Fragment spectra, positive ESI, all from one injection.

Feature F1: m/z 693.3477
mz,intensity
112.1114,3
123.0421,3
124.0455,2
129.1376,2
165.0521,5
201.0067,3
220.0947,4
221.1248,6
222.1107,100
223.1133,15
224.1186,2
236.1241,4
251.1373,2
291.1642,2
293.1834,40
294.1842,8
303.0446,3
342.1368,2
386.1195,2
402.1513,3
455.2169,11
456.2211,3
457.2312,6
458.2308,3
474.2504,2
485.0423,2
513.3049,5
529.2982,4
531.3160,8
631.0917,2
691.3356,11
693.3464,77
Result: [M+H]+ of C37H48N4O9, probably O=C(C=Cc1ccc(O)c(O)c1)NCCCN(CCCCNCCCNC(=O)CCc1ccc(O)c(O)c1)C(=O)CCc1ccc(O)c(O)c1. Likely class: Phenols. Retention time: 162 s.
Structure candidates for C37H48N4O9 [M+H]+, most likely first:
O=C(C=Cc1ccc(O)c(O)c1)NCCCN(CCCCNCCCNC(=O)CCc1ccc(O)c(O)c1)C(=O)CCc1ccc(O)c(O)c1 (0.72)
other (0.28)
Fragment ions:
693.3464: C37H49N4O9+ precursor
455.2169: C30H31O4+
293.1834: C16H25N2O3+
222.1107: C12H16NO3+
221.1248: C12H17N2O2+
220.0947: C12H14NO3+
165.0521: C9H9O3+

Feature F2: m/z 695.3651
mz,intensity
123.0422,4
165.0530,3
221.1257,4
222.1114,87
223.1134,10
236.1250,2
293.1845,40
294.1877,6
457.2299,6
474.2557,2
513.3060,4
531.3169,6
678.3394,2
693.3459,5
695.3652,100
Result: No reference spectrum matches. Candidate ion formulas, none certain: C37H51N4O9+ (score 0.09, explains 95%). Retention time: 164 s.

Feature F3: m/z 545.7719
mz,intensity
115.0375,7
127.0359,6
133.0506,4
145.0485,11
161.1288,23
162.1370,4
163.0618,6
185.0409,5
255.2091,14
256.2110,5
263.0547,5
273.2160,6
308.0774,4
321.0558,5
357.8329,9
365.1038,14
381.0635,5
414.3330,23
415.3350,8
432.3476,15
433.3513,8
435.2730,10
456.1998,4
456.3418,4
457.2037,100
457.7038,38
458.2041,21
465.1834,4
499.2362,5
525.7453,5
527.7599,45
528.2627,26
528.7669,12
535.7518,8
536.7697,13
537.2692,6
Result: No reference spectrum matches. No formula scored well. Precursor loses H2O to 527.7599. Small ions: 115.0375 C5H7O3+. Retention time: 183 s.

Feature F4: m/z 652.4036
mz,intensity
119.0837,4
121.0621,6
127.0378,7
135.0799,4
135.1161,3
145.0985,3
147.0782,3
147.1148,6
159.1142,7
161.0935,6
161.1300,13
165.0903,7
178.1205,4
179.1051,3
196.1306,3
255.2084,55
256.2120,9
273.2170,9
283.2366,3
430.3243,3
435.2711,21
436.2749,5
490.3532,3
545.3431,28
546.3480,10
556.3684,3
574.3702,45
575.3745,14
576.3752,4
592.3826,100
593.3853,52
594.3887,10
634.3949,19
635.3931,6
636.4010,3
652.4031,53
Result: C35H58NO10+; most likely C35H57NO10 as [M+H]+. No structure assigned. Retention time: 190 s.
Structure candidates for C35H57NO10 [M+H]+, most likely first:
CC(=O)OC1CC(CO)CNC12OC1CC3C4CCC5CC(OC6OC(CO)C(O)C(O)C6O)CCC5(C)C4CCC3(C)C1C2C (in silico) (0.21)
other (0.79)
Fragment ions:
652.4031: C35H58NO10+ precursor
593.3853: C33H55NO8+•
592.3826: C33H54NO8+ (C2H4O2 lost)
574.3702: C33H52NO7+ (C2H6O3 lost)
545.3431: C32H49O7+ (C3H9NO3 lost)
435.2711: C25H39O6+
273.2170: C19H29O+
255.2084: C19H27+
165.0903: C10H13O2+
161.1300: C12H17+
161.0935: C11H13O+
159.1142: C12H15+
147.1148: C11H15+
127.0378: C6H7O3+

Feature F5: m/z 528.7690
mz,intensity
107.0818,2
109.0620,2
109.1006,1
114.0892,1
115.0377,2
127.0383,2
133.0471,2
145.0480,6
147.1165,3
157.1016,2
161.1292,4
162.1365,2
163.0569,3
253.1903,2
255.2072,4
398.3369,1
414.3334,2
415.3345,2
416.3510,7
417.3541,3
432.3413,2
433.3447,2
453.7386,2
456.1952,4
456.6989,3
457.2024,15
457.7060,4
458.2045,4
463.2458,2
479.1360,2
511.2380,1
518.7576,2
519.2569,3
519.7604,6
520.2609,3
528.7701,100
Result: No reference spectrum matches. No formula scored well. Small ions: 147.1165 C11H15+, 127.0383 C6H7O3+, 115.0377 C5H7O3+, 109.1006 C8H13+. Retention time: 191 s.

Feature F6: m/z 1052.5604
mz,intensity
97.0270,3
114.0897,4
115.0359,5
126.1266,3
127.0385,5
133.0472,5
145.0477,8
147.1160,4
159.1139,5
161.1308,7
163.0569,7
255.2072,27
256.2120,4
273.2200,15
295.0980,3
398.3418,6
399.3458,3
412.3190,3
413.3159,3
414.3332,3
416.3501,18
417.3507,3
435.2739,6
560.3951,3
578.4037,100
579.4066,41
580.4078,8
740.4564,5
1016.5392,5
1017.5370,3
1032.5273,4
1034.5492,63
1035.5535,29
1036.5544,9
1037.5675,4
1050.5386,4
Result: The ion is C50H86NO22+. Likely class: Steroids and steroid derivatives. Retention time: 193 s.
Fragment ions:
1034.5492: C50H84NO21+ (H2O lost)
1016.5392: C50H82NO20+ (2 H2O lost)
740.4564: C39H66NO12+
416.3501: C27H46NO2+
273.2200: C19H29O+
255.2072: C19H27+
161.1308: C12H17+
145.0477: C6H9O4+
133.0472: C5H9O4+
127.0385: C6H7O3+

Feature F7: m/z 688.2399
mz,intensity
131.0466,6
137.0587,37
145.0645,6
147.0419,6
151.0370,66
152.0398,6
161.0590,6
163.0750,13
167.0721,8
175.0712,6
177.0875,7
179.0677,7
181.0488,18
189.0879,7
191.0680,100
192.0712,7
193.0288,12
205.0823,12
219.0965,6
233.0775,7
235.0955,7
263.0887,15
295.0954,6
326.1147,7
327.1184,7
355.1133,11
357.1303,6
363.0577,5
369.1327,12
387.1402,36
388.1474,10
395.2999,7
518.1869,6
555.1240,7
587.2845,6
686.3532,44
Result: Tentative composition C34H42NO12S+. Retention time: 198 s.
Fragment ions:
555.1240: C28H27O10S+ (C6H15NO2 lost)
326.1147: C22H16NO2+
263.0887: C14H15O5+
235.0955: C13H15O4+
233.0775: C13H13O4+
205.0823: C12H13O3+
193.0288: C10H9O2S+
191.0680: C11H11O3+
189.0879: C12H13O2+
181.0488: C9H9O4+
179.0677: C10H11O3+
167.0721: C6H15O3S+
163.0750: C10H11O2+
161.0590: C10H9O2+
151.0370: C8H7O3+
147.0419: C9H7O2+
145.0645: C10H9O+
137.0587: C8H9O2+
131.0466: C9H7O+

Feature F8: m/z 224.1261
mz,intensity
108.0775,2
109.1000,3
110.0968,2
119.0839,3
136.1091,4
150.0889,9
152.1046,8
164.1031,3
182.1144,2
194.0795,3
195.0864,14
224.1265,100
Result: Tentative composition C12H18NO3+. Retention time: 201 s.
Fragment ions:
224.1265: C12H18NO3+ precursor
195.0864: C10H13NO3+•
194.0795: C10H12NO3+ (C2H6 lost)
182.1144: C10H16NO2+ (C2H2O lost)
152.1046: C9H14NO+ (C3H4O2 lost)
150.0889: C9H12NO+ (C3H6O2 lost)
119.0839: C9H11+ (C3H7NO3 lost)
109.1000: C8H13+ (C4H5NO3 lost)

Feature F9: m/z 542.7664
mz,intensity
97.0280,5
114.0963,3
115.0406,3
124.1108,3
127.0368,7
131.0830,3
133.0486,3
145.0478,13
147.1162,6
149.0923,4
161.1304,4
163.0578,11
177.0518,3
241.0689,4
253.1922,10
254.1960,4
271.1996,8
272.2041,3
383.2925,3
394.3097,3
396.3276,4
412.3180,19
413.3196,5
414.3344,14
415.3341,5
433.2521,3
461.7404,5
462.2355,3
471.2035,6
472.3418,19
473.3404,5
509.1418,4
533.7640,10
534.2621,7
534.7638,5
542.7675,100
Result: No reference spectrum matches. No formula scored well. Small ions: 161.1304 C12H17+, 147.1162 C11H15+, 124.1108 C8H14N+, 97.0280 C5H5O2+. Retention time: 202 s.

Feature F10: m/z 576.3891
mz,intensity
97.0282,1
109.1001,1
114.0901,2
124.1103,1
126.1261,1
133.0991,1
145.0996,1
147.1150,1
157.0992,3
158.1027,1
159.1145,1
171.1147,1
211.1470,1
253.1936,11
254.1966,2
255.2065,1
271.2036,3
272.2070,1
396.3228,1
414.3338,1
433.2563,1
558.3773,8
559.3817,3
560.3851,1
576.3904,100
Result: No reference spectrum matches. Candidate ion formulas, none certain: C33H54NO7+ (score 0.82, explains 91%). Assuming C33H54NO7+: fragments: 558.3773 C33H52NO6+, 433.2563 C25H37O6+, 414.3338 C27H44NO2+, 396.3228 C27H42NO+, 271.2036 C19H27O+, 255.2065 C19H27+, 253.1936 C19H25+, 211.1470 C16H19+, 171.1147 C13H15+, 159.1145 C12H15+, 157.0992 C12H13+, 147.1150 C11H15+, 145.0996 C11H13+, 133.0991 C10H13+, 126.1261 C8H16N+, 124.1103 C8H14N+, 114.0901 C6H12NO+, 109.1001 C8H13+, 97.0282 C5H5O2+. Precursor loses H2O to 558.3773. Retention time: 203 s.

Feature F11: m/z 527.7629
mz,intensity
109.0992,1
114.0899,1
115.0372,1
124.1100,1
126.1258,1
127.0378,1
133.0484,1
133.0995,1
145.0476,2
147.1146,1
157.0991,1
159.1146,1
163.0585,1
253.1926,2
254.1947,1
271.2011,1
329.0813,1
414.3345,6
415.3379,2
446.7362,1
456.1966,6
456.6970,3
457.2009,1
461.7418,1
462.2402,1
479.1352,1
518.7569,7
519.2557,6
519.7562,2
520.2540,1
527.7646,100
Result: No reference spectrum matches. No formula scored well. Small ions: 133.0995 C10H13+, 126.1258 C8H16N+. Retention time: 203 s.

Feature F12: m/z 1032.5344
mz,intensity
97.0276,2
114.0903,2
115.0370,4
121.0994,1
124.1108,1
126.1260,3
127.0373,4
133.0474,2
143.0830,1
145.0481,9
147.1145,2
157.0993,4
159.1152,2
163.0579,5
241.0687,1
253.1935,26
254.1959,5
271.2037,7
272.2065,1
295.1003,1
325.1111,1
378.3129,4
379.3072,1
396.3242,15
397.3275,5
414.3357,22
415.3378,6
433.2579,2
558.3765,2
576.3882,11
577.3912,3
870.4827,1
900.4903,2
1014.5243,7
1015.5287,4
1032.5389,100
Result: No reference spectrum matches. No formula scored well. Small ions: 159.1152 C12H15+, 157.0993 C12H13+, 126.1260 C8H16N+. Retention time: 203 s.

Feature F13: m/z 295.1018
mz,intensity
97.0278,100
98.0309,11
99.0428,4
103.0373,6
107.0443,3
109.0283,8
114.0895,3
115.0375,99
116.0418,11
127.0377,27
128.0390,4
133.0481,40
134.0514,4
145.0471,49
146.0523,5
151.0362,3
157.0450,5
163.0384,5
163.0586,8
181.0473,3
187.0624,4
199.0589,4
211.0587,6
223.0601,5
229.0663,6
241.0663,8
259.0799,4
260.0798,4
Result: C11H19O9+; most likely C11H18O9 as [M+H]+. No structure assigned. Retention time: 206 s.
Structure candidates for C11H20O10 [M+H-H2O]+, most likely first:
Vicianose, OC1COC(OCC2OC(O)C(O)C(O)C2O)C(O)C1O (0.12)
other (0.88)
Fragment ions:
259.0799: C11H15O7+ (2 H2O lost)
211.0587: C10H11O5+ (CH8O4 lost)
163.0586: C6H11O5+ (C5H8O4 lost)
163.0384: C9H7O3+ (C2H12O6 lost)
145.0471: C6H9O4+ (C5H10O5 lost)
133.0481: C5H9O4+ (C6H10O5 lost)
127.0377: C6H7O3+ (C5H12O6 lost)
115.0375: C5H7O3+ (C6H12O6 lost)
109.0283: C6H5O2+ (C5H14O7 lost)
103.0373: C4H7O3+ (C7H12O6 lost)
97.0278: C5H5O2+ (C6H14O7 lost)

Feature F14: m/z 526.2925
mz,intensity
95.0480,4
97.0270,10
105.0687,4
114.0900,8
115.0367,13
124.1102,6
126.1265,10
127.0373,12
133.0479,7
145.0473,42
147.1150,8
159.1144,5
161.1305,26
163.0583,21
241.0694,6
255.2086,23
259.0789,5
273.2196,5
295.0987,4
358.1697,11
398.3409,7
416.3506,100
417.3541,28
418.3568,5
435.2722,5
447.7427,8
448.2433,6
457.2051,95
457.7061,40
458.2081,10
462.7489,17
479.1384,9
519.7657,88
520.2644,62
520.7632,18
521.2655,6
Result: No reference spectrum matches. No formula scored well. Small ions: 161.1305 C12H17+, 147.1150 C11H15+, 126.1265 C8H16N+. Retention time: 211 s.

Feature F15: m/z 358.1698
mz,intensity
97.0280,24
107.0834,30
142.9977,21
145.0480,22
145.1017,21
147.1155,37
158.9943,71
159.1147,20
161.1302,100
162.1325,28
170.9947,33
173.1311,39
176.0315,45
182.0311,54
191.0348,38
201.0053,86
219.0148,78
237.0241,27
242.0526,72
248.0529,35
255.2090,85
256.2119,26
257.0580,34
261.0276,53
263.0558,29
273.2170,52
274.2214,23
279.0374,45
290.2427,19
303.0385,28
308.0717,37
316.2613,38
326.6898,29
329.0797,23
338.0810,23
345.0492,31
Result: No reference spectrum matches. No formula scored well. Small ions: 173.1311 C13H17+, 147.1155 C11H15+. Retention time: 213 s.

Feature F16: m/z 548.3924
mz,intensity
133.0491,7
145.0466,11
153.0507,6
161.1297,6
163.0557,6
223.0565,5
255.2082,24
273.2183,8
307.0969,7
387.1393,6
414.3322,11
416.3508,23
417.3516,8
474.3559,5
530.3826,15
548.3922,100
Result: C32H54NO6+; most likely C32H53NO6 as [M+H]+. No structure assigned. Retention time: 217 s.
Structure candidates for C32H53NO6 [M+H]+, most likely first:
CC1CCC2(NC1)OC1CC3C4CCC5CC(OC6OCC(O)C(O)C6O)CCC5(C)C4CCC3(C)C1C2C (in silico) (0.15)
other (0.85)
Fragment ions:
548.3922: C32H54NO6+ precursor
530.3826: C32H52NO5+ (H2O lost)
474.3559: C29H48NO4+ (C3H6O2 lost)
416.3508: C27H46NO2+ (C5H8O4 lost)
414.3322: C27H44NO2+ (C5H10O4 lost)
273.2183: C19H29O+
255.2082: C19H27+
223.0565: C11H11O5+
161.1297: C12H17+
133.0491: C5H9O4+

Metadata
Organism or sample type: Solanum lycopersicum
Instrument: maXis
Study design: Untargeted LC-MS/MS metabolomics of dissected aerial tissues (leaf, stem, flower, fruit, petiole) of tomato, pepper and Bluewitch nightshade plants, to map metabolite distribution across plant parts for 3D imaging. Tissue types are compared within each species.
Method: maXis QTOF, C18, positive mode
Material: stem
Dataset: 3D Nightshade MaXis
